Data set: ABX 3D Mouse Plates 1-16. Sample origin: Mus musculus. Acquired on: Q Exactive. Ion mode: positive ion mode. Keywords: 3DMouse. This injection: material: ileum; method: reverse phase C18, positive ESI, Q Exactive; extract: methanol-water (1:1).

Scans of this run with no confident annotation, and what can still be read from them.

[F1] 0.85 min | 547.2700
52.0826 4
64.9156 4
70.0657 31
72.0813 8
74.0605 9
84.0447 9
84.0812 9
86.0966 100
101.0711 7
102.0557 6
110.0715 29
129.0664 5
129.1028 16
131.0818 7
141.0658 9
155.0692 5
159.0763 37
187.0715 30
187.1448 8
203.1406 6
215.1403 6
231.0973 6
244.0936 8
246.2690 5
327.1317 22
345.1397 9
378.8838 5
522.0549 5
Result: Fragments with one fitting formula: 159.0763 C6H11N2O3+, 141.0658 C6H9N2O2+, 131.0818 C5H11N2O2+, 129.0664 C5H9N2O2+, 110.0715 C5H8N3+, 102.0557 C4H8NO2+, 101.0711 C4H9N2O+, 86.0966 C5H12N+, 84.0812 C5H10N+, 84.0447 C4H6NO+, 74.0605 C3H8NO+, 72.0813 C4H10N+, 70.0657 C4H8N+.

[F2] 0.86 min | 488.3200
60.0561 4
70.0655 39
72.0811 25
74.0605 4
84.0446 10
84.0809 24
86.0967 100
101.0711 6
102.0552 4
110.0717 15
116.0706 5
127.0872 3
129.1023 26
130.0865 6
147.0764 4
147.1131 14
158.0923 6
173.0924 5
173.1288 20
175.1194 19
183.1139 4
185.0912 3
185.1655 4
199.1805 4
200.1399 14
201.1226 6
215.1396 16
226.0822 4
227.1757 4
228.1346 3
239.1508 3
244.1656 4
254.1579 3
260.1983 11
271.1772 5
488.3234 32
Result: Fragments with one fitting formula: 173.1288 C8H17N2O2+, 158.0923 C6H12N3O2+, 147.1131 C6H15N2O2+, 130.0865 C6H12NO2+, 116.0706 C5H10NO2+, 101.0711 C4H9N2O+, 86.0967 C5H12N+, 84.0809 C5H10N+, 84.0446 C4H6NO+, 72.0811 C4H10N+, 70.0655 C4H8N+.

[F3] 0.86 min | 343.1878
60.0561 3
70.0655 8 C4H8N+
72.0811 2
84.0809 1
86.0965 5 C5H12N+
112.0871 1
115.0867 3 C5H11N2O+
125.0712 2
127.0871 1
129.1025 1
130.0652 32 C9H8N+
131.0690 2
132.0808 8 C9H10N+
138.0663 1
152.0821 3 C7H10N3O+ (C10H13N3O lost)
153.0660 17 C7H9N2O2+ (C10H14N4 lost)
154.0979 1
155.0817 27 C7H11N2O2+ (C10H12N4 lost)
157.0757 1
159.0915 2
170.0602 10 C11H8NO+ (C6H15N5O lost)
195.0885 2
197.1034 4 C8H13N4O2+ (C9H10N2 lost)
212.1069 1
229.1550 1
239.1178 3
256.1450 2
283.1554 7 C16H19N4O+ (CH4N2O lost)
284.1393 65 C16H18N3O2+ (CH5N3 lost)
285.1427 6
298.1653 2
301.1656 1
309.1374 2
326.1614 16 C17H20N5O2+ (NH3 lost)
327.1649 1
343.1882 100 precursor
Result: Tentatively NC(N)=NCCCC1NC(=O)C(Cc2c[nH]c3ccccc23)NC1=O or a related isomer (C17H22N6O2, [M+H]+). Likely class: Indoles and derivatives.
Chance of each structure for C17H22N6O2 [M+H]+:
NC(N)=NCCCC1NC(=O)C(Cc2c[nH]c3ccccc23)NC1=O, p=0.55
not listed, p=0.45

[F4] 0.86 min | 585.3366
60.0562 5
70.0656 87 C4H8N+
72.0812 8 C4H10N+
84.0811 8 C5H10N+
86.0967 17 C5H12N+
110.0715 33 C5H8N3+
112.0871 33 C5H10N3+
115.0868 7 C5H11N2O+
127.0870 28 C6H11N2O+
129.1021 8
130.0869 5 C6H12NO2+
132.1730 4
140.0819 5 C6H10N3O+
155.0819 25 C7H11N2O2+
157.1085 15 C6H13N4O+
169.1340 14 C9H17N2O+
173.0928 4 C7H13N2O3+
183.1136 5 C9H15N2O2+
196.1435 4
197.1283 5 C10H17N2O2+
211.1559 61 C10H19N4O+
213.0879 5
215.1399 19 C10H19N2O3+
228.1825 16 C10H22N5O+
239.1514 5 C11H19N4O2+
252.1338 7 C12H18N3O3+
255.1947 4
256.1779 8 C11H22N5O2+
282.1927 7
299.2193 25 C13H27N6O2+
354.1783 8 C15H24N5O5+
371.2043 100 C15H27N6O5+
372.2086 5
398.4777 4
501.2471 4
585.3408 39 precursor
Result: Ion C25H45N8O8+, likely [M+H]+ of C25H44N8O8; structure open. Likely class: Polypeptides.

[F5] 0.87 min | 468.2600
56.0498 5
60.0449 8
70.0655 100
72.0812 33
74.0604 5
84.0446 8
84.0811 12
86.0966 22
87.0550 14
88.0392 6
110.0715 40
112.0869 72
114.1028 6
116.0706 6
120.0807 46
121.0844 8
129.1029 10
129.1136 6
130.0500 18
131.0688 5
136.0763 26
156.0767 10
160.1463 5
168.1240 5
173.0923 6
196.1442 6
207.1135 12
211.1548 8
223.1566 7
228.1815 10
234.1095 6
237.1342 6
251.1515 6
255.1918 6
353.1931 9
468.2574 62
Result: Candidate ion formulas, none certain: C25H34N5O4+ (score 0.18, explains 97%). Fragments with one fitting formula: 173.0923 C7H13N2O3+, 156.0767 C6H10N3O2+, 136.0763 C8H10NO+, 130.0500 C5H8NO3+, 120.0807 C8H10N+, 116.0706 C5H10NO2+, 114.1028 C5H12N3+, 112.0869 C5H10N3+, 110.0715 C5H8N3+, 88.0392 C3H6NO2+, 87.0550 C3H7N2O+, 86.0966 C5H12N+, 84.0811 C5H10N+, 84.0446 C4H6NO+, 74.0604 C3H8NO+, 72.0812 C4H10N+, 70.0655 C4H8N+, 60.0449 C2H6NO+, 56.0498 C3H6N+.

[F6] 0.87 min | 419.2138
60.0449 9 C2H6NO+
70.0655 25 C4H8N+
72.0812 100 C4H10N+
74.0605 13 C3H8NO+
84.0447 16 C4H6NO+
84.0811 7 C5H10N+
86.0966 84 C5H12N+
87.0554 10 C3H7N2O+
88.0393 18 C3H6NO2+
90.0552 11 C3H8NO2+
101.0709 16 C4H9N2O+
102.0554 12 C4H8NO2+
127.0504 48 C5H7N2O2+
129.1023 11
132.1019 27 C6H14NO2+
136.0758 7 C8H10NO+
141.1029 6 C7H13N2O+
145.0610 17 C5H9N2O3+
155.0818 7 C7H11N2O2+
157.0611 10 C6H9N2O3+
159.0768 4
173.0560 36 C6H9N2O4+
173.1287 57 C8H17N2O2+
175.0717 7 C6H11N2O4+
175.1194 9 C6H15N4O2+
187.1085 7 C8H15N2O3+
201.0870 38 C8H13N2O4+
201.1234 46 C9H17N2O3+
203.0667 9 C7H11N2O5+
216.0982 8 C8H14N3O4+
217.1556 9 C10H21N2O3+
219.1348 6 C9H19N2O4+
229.1185 9 C10H17N2O4+ (C7H14N2O4 lost)
231.0615 6 C8H11N2O6+ (C9H20N2O2 lost)
247.1290 28 C10H19N2O5+ (C7H12N2O3 lost)
288.0818 16 C10H14N3O7+ (C7H17NO lost)
Result: Ion C17H31N4O8+, likely [M+H]+ of C17H30N4O8; structure open.

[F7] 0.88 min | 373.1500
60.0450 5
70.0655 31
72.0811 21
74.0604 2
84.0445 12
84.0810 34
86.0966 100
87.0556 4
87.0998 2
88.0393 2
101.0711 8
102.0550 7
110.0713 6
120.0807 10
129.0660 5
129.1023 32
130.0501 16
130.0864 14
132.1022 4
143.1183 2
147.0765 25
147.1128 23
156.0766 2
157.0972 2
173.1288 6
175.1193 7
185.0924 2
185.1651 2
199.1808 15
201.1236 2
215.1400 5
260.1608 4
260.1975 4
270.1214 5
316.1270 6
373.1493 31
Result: Fragments with one fitting formula: 173.1288 C8H17N2O2+, 147.1128 C6H15N2O2+, 147.0765 C5H11N2O3+, 130.0864 C6H12NO2+, 130.0501 C5H8NO3+, 129.0660 C5H9N2O2+, 120.0807 C8H10N+, 110.0713 C5H8N3+, 102.0550 C4H8NO2+, 101.0711 C4H9N2O+, 86.0966 C5H12N+, 84.0810 C5H10N+, 84.0445 C4H6NO+, 72.0811 C4H10N+, 70.0655 C4H8N+, 60.0450 C2H6NO+.

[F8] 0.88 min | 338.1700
56.0501 4
60.0449 3
70.0656 27 C4H8N+
72.0811 87 C4H10N+
74.0604 17 C3H8NO+
83.0608 4 C4H7N2+
84.0447 16 C4H6NO+
84.0809 31 C5H10N+
86.0966 85 C5H12N+
87.0556 5 C3H7N2O+
88.0394 4
101.0712 15 C4H9N2O+
102.0555 5 C4H8NO2+
110.0716 13 C5H8N3+
120.0810 96 C8H10N+
121.0844 5
129.1025 44
130.0865 9 C6H12NO2+
136.0757 30 C8H10NO+
147.1128 6 C6H15N2O2+ (C10H9NO3 lost)
157.0973 3
165.0550 13 C9H9O3+ (C7H15N3O2 lost)
166.0865 10 C9H12NO2+ (C7H12N2O3 lost)
173.1294 4
175.1198 10
176.1071 6 C11H14NO+ (C5H10N2O4 lost)
177.1027 17 C10H13N2O+ (C6H11NO4 lost)
182.0808 24 C9H12NO3+ (C7H12N2O2 lost)
193.0966 5 C10H13N2O2+ (C6H11NO3 lost)
221.1288 100 C12H17N2O2+ (C4H7NO3 lost)
226.0804 5
237.1235 6 C12H17N2O3+ (C4H7NO2 lost)
239.1026 10 C11H15N2O4+ (C5H9NO lost)
249.1235 6 C13H17N2O3+ (C3H7NO2 lost)
266.1234 4
338.1725 16 precursor
Result: Tentatively Ala-Thr-Phe, CC(N)C(=O)NC(C(=O)NC(Cc1ccccc1)C(=O)O)C(C)O or a related isomer (C16H23N3O5, [M+H]+).

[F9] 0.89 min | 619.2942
70.0654 19 C4H8N+
72.0811 30 C4H10N+
84.0811 13 C5H10N+
86.0966 100 C5H12N+
87.0547 7 C3H7N2O+
101.0706 11 C4H9N2O+
102.0552 9 C4H8NO2+
129.1022 16
145.0613 8 C5H9N2O3+
147.1128 9 C6H15N2O2+
149.8673 8
159.0768 10 C6H11N2O3+
173.1290 9 C8H17N2O2+
187.1080 33 C8H15N2O3+
215.1033 9
215.1400 17 C10H19N2O3+
217.0818 10 C8H13N2O5+
228.8860 9
230.0778 9 C8H12N3O5+
358.1620 16 C15H24N3O7+
374.9962 9
477.5528 8
Result: Ion C25H43N6O12+, likely [M+H]+ of C25H42N6O12; structure open. A better scan would help confirm this.

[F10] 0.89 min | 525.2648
60.0449 7 C2H6NO+
70.0655 14 C4H8N+
72.0811 8 C4H10N+
74.0602 5 C3H8NO+
84.0810 21 C5H10N+
86.0966 13 C5H12N+
101.0712 5 C4H9N2O+
110.0713 13 C5H8N3+
120.0810 23 C8H10N+
129.1022 21
136.0759 24 C8H10NO+
139.9537 5
147.0764 6 C5H11N2O3+
170.8533 7
198.8114 7
270.1065 6 C9H17N3NaO5+
295.1388 9
297.1162 8
301.9114 6
333.1441 5 C15H22N2NaO5+ (C6H16N4O3 lost)
341.1436 23
454.2276 11 C18H33N5NaO7+ (C3H5NO lost)
487.4449 6
525.2675 100 precursor
Result: Ion C21H38N6NaO8+, likely [M+Na]+ of C21H38N6O8; structure open. A better scan would help confirm this.

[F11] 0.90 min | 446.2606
70.0655 69 C4H8N+
72.0811 64 C4H10N+
84.0447 23 C4H6NO+
84.0808 36 C5H10N+
86.0966 100 C5H12N+
90.0551 5 C3H8NO2+
101.0711 18 C4H9N2O+
102.0551 22 C4H8NO2+
110.0716 6 C5H8N3+
129.0658 6 C5H9N2O2+
129.1024 45
130.0866 22 C6H12NO2+
132.1020 6 C6H14NO2+
133.0607 11 C4H9N2O3+
141.1024 7 C7H13N2O+
143.1181 7 C7H15N2O+
147.0768 14 C5H11N2O3+
147.1134 21 C6H15N2O2+
171.1131 11 C8H15N2O2+
173.0928 11 C7H13N2O3+
173.1288 20 C8H17N2O2+
183.1135 6 C9H15N2O2+
186.0882 6 C7H12N3O3+
187.1441 6 C9H19N2O2+
199.1074 6 C9H15N2O3+
200.1396 15 C9H18N3O2+
201.0870 16 C8H13N2O4+
201.1236 17 C9H17N2O3+
216.0977 5 C8H14N3O4+
229.1184 7 C10H17N2O4+
230.1513 7
243.1342 7 C11H19N2O4+
244.0932 15 C9H14N3O5+
248.1601 22 C10H22N3O4+ (C9H14N2O3 lost)
428.2498 14 C19H34N5O6+ (H2O lost)
446.2623 33 precursor
Result: Ion C19H36N5O7+, likely [M+H]+ of C19H35N5O7; structure open. A better scan would help confirm this.
Chance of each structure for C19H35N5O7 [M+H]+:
CC(C)CC(NC(=O)C(CO)NC(=O)C(CCC(N)=O)NC(=O)C(N)C(C)C)C(=O)O (in silico), p=0.08
CCC(C)C(NC(=O)C(CO)NC(=O)C(CCC(N)=O)NC(=O)C(N)C(C)C)C(=O)O (in silico), p=0.04
not listed, p=0.88

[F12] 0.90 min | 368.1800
56.0501 5 C3H6N+
60.0448 14 C2H6NO+
70.0655 31 C4H8N+
72.0811 42 C4H10N+
74.0604 21 C3H8NO+
84.0446 10 C4H6NO+
84.0810 25 C5H10N+
86.0967 30 C5H12N+
87.0555 13 C3H7N2O+
88.0393 4
102.0553 8 C4H8NO2+
110.0714 45 C5H8N3+
114.0917 4
116.0706 8 C5H10NO2+
120.0809 41 C8H10N+
127.0870 9 C6H11N2O+
129.1024 25
130.0868 9 C6H12NO2+
136.0757 31 C8H10NO+
155.0816 11 C7H11N2O2+
156.0774 8 C6H10N3O2+
159.0928 3
159.1130 100 C7H15N2O2+
165.0549 10 C9H9O3+
175.1188 4
176.1074 13 C11H14NO+ (C4H13N2NaO5 lost)
182.0817 11 C9H12NO3+ (C6H15N2NaO3 lost)
185.0920 8 C8H13N2O3+ (C7H14NNaO3 lost)
187.1083 18 C8H15N2O3+ (C7H12NNaO3 lost)
188.0711 4
209.1390 8 C9H21O5+ (C6H6N3NaO lost)
215.1393 4 C10H19N2O3+ (C5H8NNaO3 lost)
221.1289 10 C12H17N2O2+ (C3H10NNaO4 lost)
237.1357 5
268.1276 15 C10H19N3NaO4+ (C5H8O2 lost)
359.2071 8
Result: Ion C15H27N3NaO6+, likely [M+Na]+ of C15H27N3O6; structure open. Another ion of the same compound would help confirm this.

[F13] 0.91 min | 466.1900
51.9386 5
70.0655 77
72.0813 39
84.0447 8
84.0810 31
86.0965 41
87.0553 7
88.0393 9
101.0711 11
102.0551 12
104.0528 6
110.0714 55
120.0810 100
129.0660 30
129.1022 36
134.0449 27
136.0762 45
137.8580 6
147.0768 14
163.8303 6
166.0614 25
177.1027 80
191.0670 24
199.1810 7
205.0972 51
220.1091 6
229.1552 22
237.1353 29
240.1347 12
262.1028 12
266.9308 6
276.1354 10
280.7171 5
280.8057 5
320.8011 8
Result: Fragments with one fitting formula: 147.0768 C5H11N2O3+, 136.0762 C8H10NO+, 129.0660 C5H9N2O2+, 120.0810 C8H10N+, 110.0714 C5H8N3+, 102.0551 C4H8NO2+, 101.0711 C4H9N2O+, 88.0393 C3H6NO2+, 87.0553 C3H7N2O+, 86.0965 C5H12N+, 84.0810 C5H10N+, 84.0447 C4H6NO+, 72.0813 C4H10N+, 70.0655 C4H8N+.

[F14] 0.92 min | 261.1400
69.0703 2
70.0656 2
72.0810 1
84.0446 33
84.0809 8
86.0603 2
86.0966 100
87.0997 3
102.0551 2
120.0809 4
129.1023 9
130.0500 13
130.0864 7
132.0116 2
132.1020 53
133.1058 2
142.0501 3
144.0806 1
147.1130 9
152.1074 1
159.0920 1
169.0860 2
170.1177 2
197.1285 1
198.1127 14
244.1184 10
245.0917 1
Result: Fragments with one fitting formula: 147.1130 C6H15N2O2+, 132.1020 C6H14NO2+, 130.0864 C6H12NO2+, 86.0966 C5H12N+, 84.0809 C5H10N+, 84.0446 C4H6NO+.

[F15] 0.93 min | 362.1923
56.0500 16 C3H6N+
70.0655 41 C4H8N+
72.0811 30 C4H10N+
74.0604 71 C3H8NO+
84.0446 28 C4H6NO+
84.0810 39 C5H10N+
86.0966 89 C5H12N+
87.0554 4 C3H7N2O+
88.0395 12 C3H6NO2+
101.0710 29 C4H9N2O+
102.0549 21 C4H8NO2+
110.0715 20 C5H8N3+
119.0818 22 C4H11N2O2+
120.0811 16 C8H10N+
129.0659 6 C5H9N2O2+
129.1023 31
130.0863 14 C6H12NO2+
132.1018 25 C6H14NO2+
136.0759 10 C8H10NO+
140.0706 54 C7H10NO2+
141.0660 4 C6H9N2O2+
143.1182 5 C7H15N2O+
147.1129 16 C6H15N2O2+
159.0766 17 C6H11N2O3+
167.0820 5 C8H11N2O2+ (C7H17NO5 lost)
168.0658 39 C8H10NO3+ (C7H18N2O4 lost)
170.0448 6 C7H8NO4+ (C8H20N2O3 lost)
185.0922 25 C8H13N2O3+ (C7H15NO4 lost)
186.1239 4 C8H16N3O2+ (C7H12O5 lost)
187.1444 6 C9H19N2O2+ (C6H9NO5 lost)
197.1276 21
203.1029 100 C8H15N2O4+ (C7H13NO3 lost)
212.1032 4 C9H14N3O3+ (C6H14O4 lost)
230.1144 13 C9H16N3O4+ (C6H12O3 lost)
231.0978 70 C9H15N2O5+ (C6H13NO2 lost)
243.1329 21
Result: Tentatively Thr-Glu-Ile, CCC(C)C(NC(=O)C(CCC(=O)O)NC(=O)C(N)C(C)O)C(=O)O or a related isomer (C15H27N3O7, [M+H]+). Likely class: Polypeptides.
Chance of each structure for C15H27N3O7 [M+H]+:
Thr-Glu-Leu, CC(C)CC(NC(=O)C(CCC(=O)O)NC(=O)C(N)C(C)O)C(=O)O, p=0.25
Thr-Glu-Ile, CCC(C)C(NC(=O)C(CCC(=O)O)NC(=O)C(N)C(C)O)C(=O)O, p=0.09
not listed, p=0.66

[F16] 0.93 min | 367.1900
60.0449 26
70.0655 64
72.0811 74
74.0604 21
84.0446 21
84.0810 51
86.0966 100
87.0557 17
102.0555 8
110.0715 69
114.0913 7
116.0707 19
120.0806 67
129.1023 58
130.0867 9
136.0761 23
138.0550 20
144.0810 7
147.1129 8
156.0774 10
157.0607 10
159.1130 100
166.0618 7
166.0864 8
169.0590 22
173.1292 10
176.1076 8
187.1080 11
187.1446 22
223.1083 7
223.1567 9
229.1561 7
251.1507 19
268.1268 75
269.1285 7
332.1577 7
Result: Fragments with one fitting formula: 159.1130 C7H15N2O2+, 157.0607 C6H9N2O3+, 147.1129 C6H15N2O2+, 144.0810 C10H10N+, 136.0761 C8H10NO+, 130.0867 C6H12NO2+, 120.0806 C8H10N+, 116.0707 C5H10NO2+, 110.0715 C5H8N3+, 102.0555 C4H8NO2+, 87.0557 C3H7N2O+, 86.0966 C5H12N+, 84.0810 C5H10N+, 84.0446 C4H6NO+, 74.0604 C3H8NO+, 72.0811 C4H10N+, 70.0655 C4H8N+, 60.0449 C2H6NO+.
